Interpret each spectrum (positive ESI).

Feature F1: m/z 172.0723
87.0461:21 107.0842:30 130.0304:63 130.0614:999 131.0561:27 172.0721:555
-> Ion C6H10N3O3+, likely [M+H]+ of C6H9N3O3; structure open. A better scan would help confirm this. Confidence 0.87. Elutes at 9.4 min.
Peaks:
  172.0721 precursor
  130.0614 C4H8N3O2+ (loss of C2H2O)

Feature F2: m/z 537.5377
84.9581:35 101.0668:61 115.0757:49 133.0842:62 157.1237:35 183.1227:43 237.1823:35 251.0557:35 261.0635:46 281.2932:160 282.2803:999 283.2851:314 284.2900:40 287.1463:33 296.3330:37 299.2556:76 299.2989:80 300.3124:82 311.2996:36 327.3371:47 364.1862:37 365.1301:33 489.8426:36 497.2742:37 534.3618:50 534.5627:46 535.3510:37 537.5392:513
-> Candidate ion formulas, none certain: C34H69N2O2+ (47% of fragment height). Elutes at 9.2 min.

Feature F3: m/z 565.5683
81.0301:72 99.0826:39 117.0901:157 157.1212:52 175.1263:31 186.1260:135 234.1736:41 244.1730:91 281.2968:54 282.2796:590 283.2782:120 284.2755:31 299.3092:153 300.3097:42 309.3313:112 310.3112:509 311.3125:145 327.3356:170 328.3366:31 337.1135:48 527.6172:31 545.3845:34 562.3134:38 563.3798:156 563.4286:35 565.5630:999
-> Tentatively N-[2-(hexadecanoylamino)ethyl]octadecanamide, CCCCCCCCCCCCCCCCCC(=O)NCCNC(=O)CCCCCCCCCCCCCCC or a related isomer (C36H72N2O2, [M+H]+). A better scan would help confirm this. Confidence 0.69. Elutes at 9.0 min.
Peaks:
  565.5630 precursor
  327.3356 C20H43N2O+
  310.3112 C20H40NO+
  282.2796 C18H36NO+
  157.1212 C9H17O2+
  117.0901 C6H13O2+
Ranked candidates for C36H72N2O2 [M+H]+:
  0.69 N-[2-(hexadecanoylamino)ethyl]octadecanamide, CCCCCCCCCCCCCCCCCC(=O)NCCNC(=O)CCCCCCCCCCCCCCC
  0.31 something else

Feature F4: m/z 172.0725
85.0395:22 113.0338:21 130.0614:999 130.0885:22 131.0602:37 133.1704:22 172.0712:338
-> Ion formula probably C6H10N3O3+. Confidence 0.56. Elutes at 9.1 min.
Peaks:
  172.0712 precursor
  130.0614 C4H8N3O2+ (loss of C2H2O)

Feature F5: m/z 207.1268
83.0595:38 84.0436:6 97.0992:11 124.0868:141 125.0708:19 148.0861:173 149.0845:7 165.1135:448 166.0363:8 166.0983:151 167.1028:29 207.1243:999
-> No confident match or formula. Elutes at 9.3 min.

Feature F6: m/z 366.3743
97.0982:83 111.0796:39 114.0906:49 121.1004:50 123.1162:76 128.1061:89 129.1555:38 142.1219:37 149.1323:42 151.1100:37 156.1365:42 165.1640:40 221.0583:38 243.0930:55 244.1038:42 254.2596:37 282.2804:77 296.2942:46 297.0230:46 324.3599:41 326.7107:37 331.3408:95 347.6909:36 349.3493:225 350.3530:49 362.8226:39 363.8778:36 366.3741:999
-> Ion formula probably C24H48NO+. Elutes at 8.9 min.

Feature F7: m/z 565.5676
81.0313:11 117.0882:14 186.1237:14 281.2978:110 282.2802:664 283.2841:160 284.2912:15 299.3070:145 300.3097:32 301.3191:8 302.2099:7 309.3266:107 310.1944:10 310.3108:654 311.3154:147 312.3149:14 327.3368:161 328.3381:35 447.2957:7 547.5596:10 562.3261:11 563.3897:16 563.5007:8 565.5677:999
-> [M+H]+ of C36H72N2O2; probably N-[2-(hexadecanoylamino)ethyl]octadecanamide, CCCCCCCCCCCCCCCCCC(=O)NCCNC(=O)CCCCCCCCCCCCCCC or a near isomer. Likely class: Fatty Acyls. Confidence 0.73. Elutes at 9.0 min.
Peaks:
  565.5677 precursor
  327.3368 C20H43N2O+
  310.3108 C20H40NO+
  309.3266 C20H41N2+
  299.3070 C18H39N2O+
  282.2802 C18H36NO+
Ranked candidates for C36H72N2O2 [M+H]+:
  0.73 N-[2-(hexadecanoylamino)ethyl]octadecanamide, CCCCCCCCCCCCCCCCCC(=O)NCCNC(=O)CCCCCCCCCCCCCCC
  0.27 something else

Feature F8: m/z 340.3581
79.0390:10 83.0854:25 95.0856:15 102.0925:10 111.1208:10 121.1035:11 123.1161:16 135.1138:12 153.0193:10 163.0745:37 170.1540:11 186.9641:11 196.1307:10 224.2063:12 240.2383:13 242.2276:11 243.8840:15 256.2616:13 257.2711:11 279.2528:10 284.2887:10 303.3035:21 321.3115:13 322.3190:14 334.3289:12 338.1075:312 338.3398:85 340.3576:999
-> The ion is C22H46NO+. A better scan would help confirm this. Elutes at 8.9 min.

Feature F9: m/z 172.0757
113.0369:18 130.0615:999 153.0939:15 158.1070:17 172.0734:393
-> Ion formula probably C11H10NO+. Much of the strong signal is not assigned to this ion. Elutes at 9.5 min.

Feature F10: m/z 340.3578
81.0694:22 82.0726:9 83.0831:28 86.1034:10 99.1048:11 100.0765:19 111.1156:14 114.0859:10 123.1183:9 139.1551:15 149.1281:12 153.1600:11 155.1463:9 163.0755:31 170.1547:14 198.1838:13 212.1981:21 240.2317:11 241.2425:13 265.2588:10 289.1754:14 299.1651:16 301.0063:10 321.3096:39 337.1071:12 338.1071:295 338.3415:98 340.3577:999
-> The ion is C22H46NO+. A better scan would help confirm this. Elutes at 8.9 min.

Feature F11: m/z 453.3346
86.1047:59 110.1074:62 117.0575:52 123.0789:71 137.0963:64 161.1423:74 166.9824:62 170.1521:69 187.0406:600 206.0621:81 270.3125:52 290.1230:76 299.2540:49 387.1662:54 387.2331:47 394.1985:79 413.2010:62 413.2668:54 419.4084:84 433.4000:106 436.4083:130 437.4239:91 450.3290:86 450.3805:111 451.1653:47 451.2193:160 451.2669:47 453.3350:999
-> Low-mass fragments fit 137.0963 C9H13O+. Elutes at 9.2 min.

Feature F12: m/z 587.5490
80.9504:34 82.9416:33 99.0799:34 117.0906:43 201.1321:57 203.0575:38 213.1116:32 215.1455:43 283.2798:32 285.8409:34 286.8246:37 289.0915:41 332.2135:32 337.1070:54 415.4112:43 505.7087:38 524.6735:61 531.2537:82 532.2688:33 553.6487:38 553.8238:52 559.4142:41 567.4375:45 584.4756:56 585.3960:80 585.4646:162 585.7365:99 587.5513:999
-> The ion is C36H72N2NaO2+. This ion alone may not settle the call. Elutes at 9.0 min.

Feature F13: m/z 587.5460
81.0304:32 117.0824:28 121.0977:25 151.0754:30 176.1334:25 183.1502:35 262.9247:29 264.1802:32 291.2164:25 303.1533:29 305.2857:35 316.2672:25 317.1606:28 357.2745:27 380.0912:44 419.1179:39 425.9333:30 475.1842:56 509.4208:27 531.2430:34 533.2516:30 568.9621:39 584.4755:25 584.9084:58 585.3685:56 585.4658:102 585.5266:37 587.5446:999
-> The ion is C36H72N2NaO2+. This ion alone may not settle the call. Elutes at 9.0 min.

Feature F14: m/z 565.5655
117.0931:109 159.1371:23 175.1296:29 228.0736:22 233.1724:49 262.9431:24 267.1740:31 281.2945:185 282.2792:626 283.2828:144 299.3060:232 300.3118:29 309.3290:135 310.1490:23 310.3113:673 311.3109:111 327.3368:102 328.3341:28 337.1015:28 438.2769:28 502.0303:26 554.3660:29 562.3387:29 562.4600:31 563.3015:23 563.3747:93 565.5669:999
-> [M+H]+ of C36H72N2O2; probably N-[2-(hexadecanoylamino)ethyl]octadecanamide, CCCCCCCCCCCCCCCCCC(=O)NCCNC(=O)CCCCCCCCCCCCCCC or a near isomer. Confidence 0.72. Elutes at 9.0 min.
Peaks:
  565.5669 precursor
  327.3368 C20H43N2O+
  310.3113 C20H40NO+
  299.3060 C18H39N2O+
  282.2792 C18H36NO+
  281.2945 C18H37N2+
Ranked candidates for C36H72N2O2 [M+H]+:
  0.72 N-[2-(hexadecanoylamino)ethyl]octadecanamide, CCCCCCCCCCCCCCCCCC(=O)NCCNC(=O)CCCCCCCCCCCCCCC
  0.28 something else

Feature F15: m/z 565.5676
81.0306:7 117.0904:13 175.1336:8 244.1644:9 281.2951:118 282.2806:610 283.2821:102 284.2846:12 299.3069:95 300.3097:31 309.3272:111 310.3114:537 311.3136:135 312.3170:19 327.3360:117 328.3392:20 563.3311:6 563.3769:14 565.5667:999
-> Ion formula probably C36H73N2O2+. The call may need more than this one scan. Confidence 0.76. Elutes at 9.0 min.
Peaks:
  565.5667 precursor
  327.3360 C20H43N2O+
  310.3114 C20H40NO+
  309.3272 C20H41N2+
  299.3069 C18H39N2O+
  281.2951 C18H37N2+
Ranked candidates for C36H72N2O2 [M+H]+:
  0.11 N-[2-(hexadecanoylamino)ethyl]octadecanamide, CCCCCCCCCCCCCCCCCC(=O)NCCNC(=O)CCCCCCCCCCCCCCC
  0.05 CCCCCCCCCCCCCCCC(=O)NCCN(CC)C(=O)CCCCCCCCCCCCCCC (in silico)
  0.84 something else

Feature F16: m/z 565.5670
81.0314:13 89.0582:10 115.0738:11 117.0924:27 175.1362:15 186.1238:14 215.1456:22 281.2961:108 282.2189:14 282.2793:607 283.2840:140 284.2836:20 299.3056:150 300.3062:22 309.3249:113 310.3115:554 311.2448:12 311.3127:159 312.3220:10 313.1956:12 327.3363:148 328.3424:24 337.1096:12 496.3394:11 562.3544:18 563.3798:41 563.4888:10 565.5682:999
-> [M+H]+ of C36H72N2O2; probably N-[2-(hexadecanoylamino)ethyl]octadecanamide, CCCCCCCCCCCCCCCCCC(=O)NCCNC(=O)CCCCCCCCCCCCCCC or a near isomer. Likely class: Fatty Acyls. Confidence 0.72. Elutes at 9.0 min.
Peaks:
  565.5682 precursor
  327.3363 C20H43N2O+
  310.3115 C20H40NO+
  309.3249 C20H41N2+
  299.3056 C18H39N2O+
  282.2793 C18H36NO+
  281.2961 C18H37N2+
Ranked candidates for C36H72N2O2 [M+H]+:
  0.72 N-[2-(hexadecanoylamino)ethyl]octadecanamide, CCCCCCCCCCCCCCCCCC(=O)NCCNC(=O)CCCCCCCCCCCCCCC
  0.28 something else

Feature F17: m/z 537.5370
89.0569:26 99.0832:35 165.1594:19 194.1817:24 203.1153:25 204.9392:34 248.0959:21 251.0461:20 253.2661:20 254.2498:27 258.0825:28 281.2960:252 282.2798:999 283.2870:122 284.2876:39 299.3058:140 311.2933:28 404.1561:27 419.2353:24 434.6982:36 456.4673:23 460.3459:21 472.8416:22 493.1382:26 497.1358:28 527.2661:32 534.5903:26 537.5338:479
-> Ion C34H69N2O2+, likely [M+H]+ of C34H68N2O2; structure open. Likely class: Fatty Acyls. Confidence 0.85. Elutes at 9.2 min.
Peaks:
  537.5338 precursor
  299.3058 C18H39N2O+
  282.2798 C18H36NO+
  281.2960 C18H37N2+
Ranked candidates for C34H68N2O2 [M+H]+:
  0.60 N-[2-(hexadecanoylamino)ethyl]hexadecanamide, CCCCCCCCCCCCCCCC(=O)NCCNC(=O)CCCCCCCCCCCCCCC
  0.40 something else

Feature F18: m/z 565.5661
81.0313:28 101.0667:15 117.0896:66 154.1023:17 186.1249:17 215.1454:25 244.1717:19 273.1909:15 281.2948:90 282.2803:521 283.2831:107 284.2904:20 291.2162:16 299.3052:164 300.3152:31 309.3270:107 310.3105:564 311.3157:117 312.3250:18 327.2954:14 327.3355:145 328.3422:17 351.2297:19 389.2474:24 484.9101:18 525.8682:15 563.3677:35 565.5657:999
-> [M+H]+ of C36H72N2O2; probably N-[2-(hexadecanoylamino)ethyl]octadecanamide, CCCCCCCCCCCCCCCCCC(=O)NCCNC(=O)CCCCCCCCCCCCCCC or a near isomer. Confidence 0.72. Elutes at 9.0 min.
Peaks:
  565.5657 precursor
  327.3355 C20H43N2O+
  310.3105 C20H40NO+
  309.3270 C20H41N2+
  299.3052 C18H39N2O+
  282.2803 C18H36NO+
  281.2948 C18H37N2+
Ranked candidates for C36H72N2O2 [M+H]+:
  0.72 N-[2-(hexadecanoylamino)ethyl]octadecanamide, CCCCCCCCCCCCCCCCCC(=O)NCCNC(=O)CCCCCCCCCCCCCCC
  0.28 something else

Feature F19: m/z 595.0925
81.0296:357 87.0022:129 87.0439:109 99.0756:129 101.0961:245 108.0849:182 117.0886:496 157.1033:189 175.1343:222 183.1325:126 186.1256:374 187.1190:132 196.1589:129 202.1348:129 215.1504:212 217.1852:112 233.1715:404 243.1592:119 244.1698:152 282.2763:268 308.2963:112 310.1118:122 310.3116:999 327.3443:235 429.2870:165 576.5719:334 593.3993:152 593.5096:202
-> Low-mass fragments fit 101.0961 C6H13O+, 87.0439 C4H7O2+. Elutes at 9.3 min.

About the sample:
MS platform: maXis
Study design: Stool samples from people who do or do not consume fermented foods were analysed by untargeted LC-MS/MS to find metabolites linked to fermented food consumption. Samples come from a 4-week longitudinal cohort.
Run type: blank
Title: Danone fermentation study
Keywords: fecal, fermentation, fermented foods
